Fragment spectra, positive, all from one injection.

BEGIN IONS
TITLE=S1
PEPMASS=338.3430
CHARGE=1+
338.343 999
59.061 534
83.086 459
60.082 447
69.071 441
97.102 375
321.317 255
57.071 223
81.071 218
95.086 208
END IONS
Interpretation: Ion C22H44NO+, likely [M+H]+ of C22H43NO; structure open. Estimated probability 0.81. Elutes at 17.2 min.
Peaks:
57.071 C4H9+
60.082 C3H10N+
69.071 C5H9+
81.071 C6H9+
83.086 C6H11+
95.086 C7H11+
97.102 C7H13+
321.317 C22H41O+
338.343 C22H44NO+ (precursor)

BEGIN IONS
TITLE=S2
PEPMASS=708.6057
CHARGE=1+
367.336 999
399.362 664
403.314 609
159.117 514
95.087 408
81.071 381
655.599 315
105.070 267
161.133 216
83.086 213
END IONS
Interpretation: Ion C44H83ClNO3+, likely [M+NH4]+ of C44H79ClO3; structure open. Estimated probability 0.84. Elutes at 17.2 min.
Peaks:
81.071 C6H9+
83.086 C6H11+
95.087 C7H11+
105.070 C8H9+
159.117 C12H15+
161.133 C12H17+
367.336 C27H43+
Ranked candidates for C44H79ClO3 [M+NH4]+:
7% CCCCCCCCCCCCCCCC(=O)OC1CCC2(C)C3CCC4(C)C(C(C)CCCC(C)C)CCC4C3CC(OC)C2(Cl)C1 (in silico)
3% CCCCCCCCCCCCCCCC(=O)OC1CC2C3CCC(C(C)CCCC(C)C)C3(C)CCC2C2(C)CCC(OC)CC12Cl (in silico)
90% other

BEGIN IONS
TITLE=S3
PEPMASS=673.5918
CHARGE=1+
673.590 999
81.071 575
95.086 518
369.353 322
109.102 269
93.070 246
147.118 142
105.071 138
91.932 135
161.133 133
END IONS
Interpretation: Probably CE 20:4, C47H76O2, as [M+H]+. Estimated probability 0.81. Elutes at 16.9 min.
Peaks:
81.071 C6H9+
93.070 C7H9+
95.086 C7H11+
105.071 C8H9+
109.102 C8H13+
147.118 C11H15+
161.133 C12H17+
369.353 C27H45+
673.590 C47H77O2+ (precursor)

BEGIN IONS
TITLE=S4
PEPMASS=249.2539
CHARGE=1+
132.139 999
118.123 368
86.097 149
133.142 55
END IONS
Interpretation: Low-mass fragments fit 132.139 C7H18NO+, 118.123 C6H16NO+. No confident formula. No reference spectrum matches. Elutes at 17.1 min.

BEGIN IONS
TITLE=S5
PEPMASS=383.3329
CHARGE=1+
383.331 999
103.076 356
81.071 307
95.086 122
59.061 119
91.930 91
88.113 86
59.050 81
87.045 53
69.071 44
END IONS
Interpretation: The ion is C27H43O+. Class: Steroids and steroid derivatives. A better scan would help confirm this. Estimated probability 0.92. Elutes at 17.5 min.
Peaks:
59.050 C3H7O+
69.071 C5H9+
81.071 C6H9+
95.086 C7H11+
383.331 C27H43O+ (precursor)
Ranked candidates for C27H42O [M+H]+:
15% CC(C)C(=O)CCC(C)C1CCC2C3CC=C4C=CCCC4(C)C3CCC12C
7% CC(C=CC1CC1C)C1CCC2C3CCC4=CC(O)CCC4(C)C3CCC12C
4% CC(C)=CCCC(C)=C1CCC2C3CC=C4CC(O)CCC4(C)C3CCC12C
74% other

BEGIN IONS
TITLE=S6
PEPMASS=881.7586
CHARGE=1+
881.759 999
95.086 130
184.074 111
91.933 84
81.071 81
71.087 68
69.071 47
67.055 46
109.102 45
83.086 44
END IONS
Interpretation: Low-mass fragments fit 109.102 C8H13+, 95.086 C7H11+, 83.086 C6H11+, 81.071 C6H9+, 71.087 C5H11+, 69.071 C5H9+, 67.055 C5H7+. No confident formula. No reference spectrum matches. Elutes at 16.9 min.

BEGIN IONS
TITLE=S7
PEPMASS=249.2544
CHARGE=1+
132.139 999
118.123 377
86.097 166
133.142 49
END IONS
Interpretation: Low-mass fragments fit 132.139 C7H18NO+, 118.123 C6H16NO+. No confident formula. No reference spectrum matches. Elutes at 17.7 min.

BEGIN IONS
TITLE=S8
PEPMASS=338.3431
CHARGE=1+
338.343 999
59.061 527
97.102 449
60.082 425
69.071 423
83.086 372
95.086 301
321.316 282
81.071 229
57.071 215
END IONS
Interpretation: Ion C22H44NO+, likely [M+H]+ of C22H43NO; structure open. Estimated probability 0.81. Elutes at 17.8 min.
Peaks:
57.071 C4H9+
60.082 C3H10N+
69.071 C5H9+
81.071 C6H9+
83.086 C6H11+
95.086 C7H11+
97.102 C7H13+
321.316 C22H41O+
338.343 C22H44NO+ (precursor)

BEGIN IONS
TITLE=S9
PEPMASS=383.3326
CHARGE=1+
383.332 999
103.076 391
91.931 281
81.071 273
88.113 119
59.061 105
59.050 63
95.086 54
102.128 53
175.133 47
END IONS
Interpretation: Tentative composition C27H43O+. The call may need more than this one scan. Elutes at 17.9 min.

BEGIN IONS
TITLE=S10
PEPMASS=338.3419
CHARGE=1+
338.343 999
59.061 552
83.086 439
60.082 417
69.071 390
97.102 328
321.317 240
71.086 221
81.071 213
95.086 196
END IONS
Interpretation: Ion C22H44NO+, likely [M+H]+ of C22H43NO; structure open. Estimated probability 0.81. Elutes at 16.9 min.
Peaks:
60.082 C3H10N+
69.071 C5H9+
71.086 C5H11+
81.071 C6H9+
83.086 C6H11+
95.086 C7H11+
97.102 C7H13+
321.317 C22H41O+
338.343 C22H44NO+ (precursor)

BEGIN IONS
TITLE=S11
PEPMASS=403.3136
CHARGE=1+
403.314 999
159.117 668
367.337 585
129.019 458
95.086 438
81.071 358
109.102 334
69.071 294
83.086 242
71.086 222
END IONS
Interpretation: Mass differences fit HCl to 367.337. Low-mass fragments fit 109.102 C8H13+, 95.086 C7H11+, 83.086 C6H11+, 81.071 C6H9+, 71.086 C5H11+, 69.071 C5H9+. No confident formula. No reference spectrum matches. Elutes at 16.9 min.

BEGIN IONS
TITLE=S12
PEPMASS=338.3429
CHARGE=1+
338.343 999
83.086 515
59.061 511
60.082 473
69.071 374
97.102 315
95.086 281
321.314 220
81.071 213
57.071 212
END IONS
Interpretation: Ion C22H44NO+, likely [M+H]+ of C22H43NO; structure open. Estimated probability 0.81. Elutes at 17.7 min.
Peaks:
57.071 C4H9+
60.082 C3H10N+
69.071 C5H9+
81.071 C6H9+
83.086 C6H11+
95.086 C7H11+
97.102 C7H13+
321.314 C22H41O+
338.343 C22H44NO+ (precursor)

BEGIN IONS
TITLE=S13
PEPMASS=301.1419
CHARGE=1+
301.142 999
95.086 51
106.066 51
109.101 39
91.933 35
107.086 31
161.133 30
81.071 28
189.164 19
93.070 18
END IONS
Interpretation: Low-mass fragments fit 107.086 C8H11+, 95.086 C7H11+, 93.070 C7H9+, 81.071 C6H9+. No confident formula. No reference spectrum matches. Elutes at 17.4 min.

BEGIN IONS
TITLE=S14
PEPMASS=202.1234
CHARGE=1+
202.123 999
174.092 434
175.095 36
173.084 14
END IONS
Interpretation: [M+H]+ of C13H15NO; best candidate, uncertain: 6-ethoxy-2,4-dimethylquinoline, CCOc1ccc2nc(C)cc(C)c2c1. Estimated probability 0.66. Elutes at 17.9 min.
Peaks:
174.092 C11H12NO+
202.123 C13H16NO+ (precursor)
Ranked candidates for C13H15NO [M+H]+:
66% 6-ethoxy-2,4-dimethylquinoline, CCOc1ccc2nc(C)cc(C)c2c1
34% other

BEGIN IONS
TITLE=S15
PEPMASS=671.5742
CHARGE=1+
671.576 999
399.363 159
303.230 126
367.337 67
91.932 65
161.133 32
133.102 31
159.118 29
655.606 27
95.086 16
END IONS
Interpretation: Ion C45H76NaO2+, likely [M+Na]+ of C45H76O2; structure open. Class: Steroids and steroid derivatives. Estimated probability 0.90. Elutes at 17.1 min.
Peaks:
95.086 C7H11+
133.102 C10H13+
159.118 C12H15+
161.133 C12H17+
303.230 C18H32NaO2+
671.576 C45H76NaO2+ (precursor)

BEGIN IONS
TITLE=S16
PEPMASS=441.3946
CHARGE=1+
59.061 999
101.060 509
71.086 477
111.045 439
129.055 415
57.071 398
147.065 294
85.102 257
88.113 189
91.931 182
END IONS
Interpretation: Ion C27H53O4+, likely [M+H]+ of C27H52O4; structure open. Class: Fatty Acyls. Estimated probability 0.90. Elutes at 17.3 min.
Peaks:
57.071 C4H9+
71.086 C5H11+
85.102 C6H13+
101.060 C5H9O2+
111.045 C6H7O2+
129.055 C6H9O3+
147.065 C6H11O4+
Ranked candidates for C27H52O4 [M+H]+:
14% CCCCCCCCCCCCCOC(=O)CCCCC(=O)OCCCCCCCC (in silico)
86% other

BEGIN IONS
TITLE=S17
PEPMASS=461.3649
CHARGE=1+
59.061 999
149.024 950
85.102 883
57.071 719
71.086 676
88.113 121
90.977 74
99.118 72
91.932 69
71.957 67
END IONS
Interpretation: The ion is C29H49O4+. Class: Benzene and substituted derivatives. Estimated probability 1.00. Elutes at 17.5 min.
Peaks:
57.071 C4H9+
71.086 C5H11+
85.102 C6H13+
99.118 C7H15+
149.024 C8H5O3+

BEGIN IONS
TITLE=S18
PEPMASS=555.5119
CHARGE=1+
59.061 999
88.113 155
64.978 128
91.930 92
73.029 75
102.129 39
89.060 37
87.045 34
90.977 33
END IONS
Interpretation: Tentative composition C33H67N2O4+. Another ion of the same compound would help confirm this. Estimated probability 0.65. Elutes at 17.8 min.
Peaks:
59.061 C2H7N2+
73.029 C3H5O2+
88.113 C5H14N+

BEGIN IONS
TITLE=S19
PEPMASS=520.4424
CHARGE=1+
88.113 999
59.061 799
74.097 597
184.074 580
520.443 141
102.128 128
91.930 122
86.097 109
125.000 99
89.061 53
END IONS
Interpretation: Low-mass fragments fit 102.128 C6H16N+, 89.061 C4H9O2+, 88.113 C5H14N+, 86.097 C5H12N+, 74.097 C4H12N+, 59.061 C2H7N2+. No confident formula. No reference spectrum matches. Elutes at 17.5 min.

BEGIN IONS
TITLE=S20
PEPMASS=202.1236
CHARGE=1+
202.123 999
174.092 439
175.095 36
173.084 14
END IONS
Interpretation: [M+H]+ of C13H15NO; best candidate, uncertain: 6-ethoxy-2,4-dimethylquinoline, CCOc1ccc2nc(C)cc(C)c2c1. Estimated probability 0.67. Elutes at 17.7 min.
Peaks:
174.092 C11H12NO+
202.123 C13H16NO+ (precursor)
Ranked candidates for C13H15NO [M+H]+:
67% 6-ethoxy-2,4-dimethylquinoline, CCOc1ccc2nc(C)cc(C)c2c1
33% other

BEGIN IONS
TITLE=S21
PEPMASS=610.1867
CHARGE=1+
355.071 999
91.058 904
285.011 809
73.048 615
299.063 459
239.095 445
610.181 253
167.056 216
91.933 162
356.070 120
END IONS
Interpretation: Reads as siloxane background ion. Estimated probability 0.95. Elutes at 17.8 min.

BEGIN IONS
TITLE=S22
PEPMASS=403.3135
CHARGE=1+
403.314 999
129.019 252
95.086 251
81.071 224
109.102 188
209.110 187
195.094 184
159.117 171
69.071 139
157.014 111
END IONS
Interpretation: Low-mass fragments fit 109.102 C8H13+, 95.086 C7H11+, 81.071 C6H9+, 69.071 C5H9+. No confident formula. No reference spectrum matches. Elutes at 17.4 min.

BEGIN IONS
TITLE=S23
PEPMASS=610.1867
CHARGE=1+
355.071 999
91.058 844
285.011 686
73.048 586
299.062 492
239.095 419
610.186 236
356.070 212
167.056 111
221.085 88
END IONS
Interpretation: Reads as siloxane background ion. Estimated probability 0.95. Elutes at 17.7 min.

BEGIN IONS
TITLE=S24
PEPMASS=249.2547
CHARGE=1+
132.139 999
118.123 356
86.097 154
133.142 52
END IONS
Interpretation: Low-mass fragments fit 132.139 C7H18NO+, 118.123 C6H16NO+. No confident formula. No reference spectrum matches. Elutes at 17.5 min.

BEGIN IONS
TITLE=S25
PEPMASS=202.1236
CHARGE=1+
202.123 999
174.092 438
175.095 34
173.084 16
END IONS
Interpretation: [M+H]+ of C13H15NO; best candidate, uncertain: 6-ethoxy-2,4-dimethylquinoline, CCOc1ccc2nc(C)cc(C)c2c1. Estimated probability 0.66. Elutes at 17.6 min.
Peaks:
174.092 C11H12NO+
202.123 C13H16NO+ (precursor)
Ranked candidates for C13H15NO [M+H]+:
66% 6-ethoxy-2,4-dimethylquinoline, CCOc1ccc2nc(C)cc(C)c2c1
34% other

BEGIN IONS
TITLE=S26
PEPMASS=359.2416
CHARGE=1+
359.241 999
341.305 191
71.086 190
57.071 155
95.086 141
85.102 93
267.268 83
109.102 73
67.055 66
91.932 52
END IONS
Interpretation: Ion C17H36NaO6+, likely [M+Na]+ of C17H36O6; structure open. Class: Organooxygen compounds. Another ion of the same compound would help confirm this. Estimated probability 0.88. Elutes at 17.7 min.
Peaks:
57.071 C4H9+
67.055 C5H7+
71.086 C5H11+
85.102 C6H13+
95.086 C7H11+
109.102 C8H13+
359.241 C17H36NaO6+ (precursor)

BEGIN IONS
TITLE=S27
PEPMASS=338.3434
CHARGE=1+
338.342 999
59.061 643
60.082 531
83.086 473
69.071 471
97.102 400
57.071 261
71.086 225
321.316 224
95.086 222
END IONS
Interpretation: Ion C22H44NO+, likely [M+H]+ of C22H43NO; structure open. Estimated probability 0.81. Elutes at 17.5 min.
Peaks:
57.071 C4H9+
60.082 C3H10N+
69.071 C5H9+
71.086 C5H11+
83.086 C6H11+
95.086 C7H11+
97.102 C7H13+
321.316 C22H41O+
338.342 C22H44NO+ (precursor)

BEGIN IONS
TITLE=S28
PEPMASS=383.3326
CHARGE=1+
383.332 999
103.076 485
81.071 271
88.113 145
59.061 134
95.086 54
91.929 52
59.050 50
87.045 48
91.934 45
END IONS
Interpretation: Tentative composition C27H43O+. The call may need more than this one scan. Elutes at 17.7 min.

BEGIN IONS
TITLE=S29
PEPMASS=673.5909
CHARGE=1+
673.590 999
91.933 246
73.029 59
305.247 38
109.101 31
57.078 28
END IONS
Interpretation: The ion is C45H78NaO2+. A better scan would help confirm this. Elutes at 17.2 min.

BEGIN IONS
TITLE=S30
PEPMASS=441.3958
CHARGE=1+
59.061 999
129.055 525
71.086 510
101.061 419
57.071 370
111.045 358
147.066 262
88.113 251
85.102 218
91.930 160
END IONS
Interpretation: Ion C27H53O4+, likely [M+H]+ of C27H52O4; structure open. Class: Fatty Acyls. Estimated probability 0.90. Elutes at 17.9 min.
Peaks:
57.071 C4H9+
71.086 C5H11+
85.102 C6H13+
101.061 C5H9O2+
111.045 C6H7O2+
129.055 C6H9O3+
147.066 C6H11O4+
Ranked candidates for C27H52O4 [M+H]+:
14% CCCCCCCCCCCCCOC(=O)CCCCC(=O)OCCCCCCCC (in silico)
86% other

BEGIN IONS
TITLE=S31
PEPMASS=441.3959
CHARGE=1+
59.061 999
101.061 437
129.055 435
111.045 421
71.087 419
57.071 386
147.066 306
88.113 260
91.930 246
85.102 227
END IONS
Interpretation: Ion C27H53O4+, likely [M+H]+ of C27H52O4; structure open. Class: Fatty Acyls. Estimated probability 0.90. Elutes at 17.8 min.
Peaks:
57.071 C4H9+
71.087 C5H11+
85.102 C6H13+
101.061 C5H9O2+
111.045 C6H7O2+
129.055 C6H9O3+
147.066 C6H11O4+
Ranked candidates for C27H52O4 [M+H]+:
14% CCCCCCCCCCCCCOC(=O)CCCCC(=O)OCCCCCCCC (in silico)
86% other

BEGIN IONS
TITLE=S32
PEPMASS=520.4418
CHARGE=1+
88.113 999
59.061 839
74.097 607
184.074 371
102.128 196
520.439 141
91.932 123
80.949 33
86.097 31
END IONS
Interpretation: Low-mass fragments fit 102.128 C6H16N+, 88.113 C5H14N+, 74.097 C4H12N+, 59.061 C2H7N2+. No confident formula. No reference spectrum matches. Elutes at 17.8 min.

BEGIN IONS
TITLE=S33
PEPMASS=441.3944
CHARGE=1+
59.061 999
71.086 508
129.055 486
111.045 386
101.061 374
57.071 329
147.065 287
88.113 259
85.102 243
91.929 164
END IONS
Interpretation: Ion C27H53O4+, likely [M+H]+ of C27H52O4; structure open. Class: Fatty Acyls. Estimated probability 0.90. Elutes at 17.4 min.
Peaks:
57.071 C4H9+
71.086 C5H11+
85.102 C6H13+
101.061 C5H9O2+
111.045 C6H7O2+
129.055 C6H9O3+
147.065 C6H11O4+
Ranked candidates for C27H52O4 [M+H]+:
14% CCCCCCCCCCCCCOC(=O)CCCCC(=O)OCCCCCCCC (in silico)
86% other

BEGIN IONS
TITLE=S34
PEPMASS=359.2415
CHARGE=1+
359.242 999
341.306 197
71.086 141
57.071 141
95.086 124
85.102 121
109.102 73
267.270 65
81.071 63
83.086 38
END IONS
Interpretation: Ion C17H36NaO6+, likely [M+Na]+ of C17H36O6; structure open. Class: Organooxygen compounds. Another ion of the same compound would help confirm this. Estimated probability 0.88. Elutes at 17.9 min.
Peaks:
57.071 C4H9+
71.086 C5H11+
81.071 C6H9+
83.086 C6H11+
85.102 C6H13+
95.086 C7H11+
109.102 C8H13+
359.242 C17H36NaO6+ (precursor)

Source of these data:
Species: Homo sapiens
Instrument: Q-Exactive
Preparation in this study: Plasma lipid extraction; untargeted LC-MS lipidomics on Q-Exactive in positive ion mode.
Material: plasma
Method: positive mode LC-MS, Q-Exactive
Clinical group: normal control
Data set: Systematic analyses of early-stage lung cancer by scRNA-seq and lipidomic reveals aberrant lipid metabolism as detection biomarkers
